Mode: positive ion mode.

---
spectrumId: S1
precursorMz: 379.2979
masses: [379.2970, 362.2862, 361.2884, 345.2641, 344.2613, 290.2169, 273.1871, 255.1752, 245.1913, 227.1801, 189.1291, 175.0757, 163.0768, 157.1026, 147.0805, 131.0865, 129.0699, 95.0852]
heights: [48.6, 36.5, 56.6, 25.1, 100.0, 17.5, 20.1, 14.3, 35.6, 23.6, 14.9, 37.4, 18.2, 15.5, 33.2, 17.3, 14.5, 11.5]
label: ["C22H39N2O3+ (precursor)", null, "C22H37N2O2+ (H2O lost)", null, "C22H34NO2+ (H2O + NH3 lost)", null, null, null, "C17H25O+ (C5H14N2O2 lost)", null, "C13H17O+ (C9H22N2O2 lost)", "C11H11O2+", "C10H11O2+", "C12H13+", "C10H11O+", "C10H11+", "C10H9+", "C7H11+"]
Ion formula probably C22H39N2O3+. A better scan would help confirm this. Elutes at 4.5 min.

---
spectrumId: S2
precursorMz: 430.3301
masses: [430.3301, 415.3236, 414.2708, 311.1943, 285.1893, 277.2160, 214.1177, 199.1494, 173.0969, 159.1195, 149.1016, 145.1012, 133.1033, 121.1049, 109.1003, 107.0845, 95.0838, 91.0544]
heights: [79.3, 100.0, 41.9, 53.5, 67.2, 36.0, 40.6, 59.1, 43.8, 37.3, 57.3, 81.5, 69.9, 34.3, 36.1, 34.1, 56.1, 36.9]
Low-mass fragments fit 145.1012 C11H13+, 91.0544 C7H7+. Commonly read as 91.0544 (benzyl or tropylium), though other structures fit. No formula scored well. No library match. Elutes at 4.5 min.

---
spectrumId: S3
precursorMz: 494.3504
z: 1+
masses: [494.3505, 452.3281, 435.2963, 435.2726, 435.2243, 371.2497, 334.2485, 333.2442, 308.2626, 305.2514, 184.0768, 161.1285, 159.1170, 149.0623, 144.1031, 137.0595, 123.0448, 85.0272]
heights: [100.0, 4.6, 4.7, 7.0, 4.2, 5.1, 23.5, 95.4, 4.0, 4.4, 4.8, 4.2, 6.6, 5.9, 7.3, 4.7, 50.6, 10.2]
Low-mass fragments fit 159.1170 C12H15+, 144.1031 C7H14NO2+, 123.0448 C7H7O2+. No formula scored well. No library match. Elutes at 4.6 min.
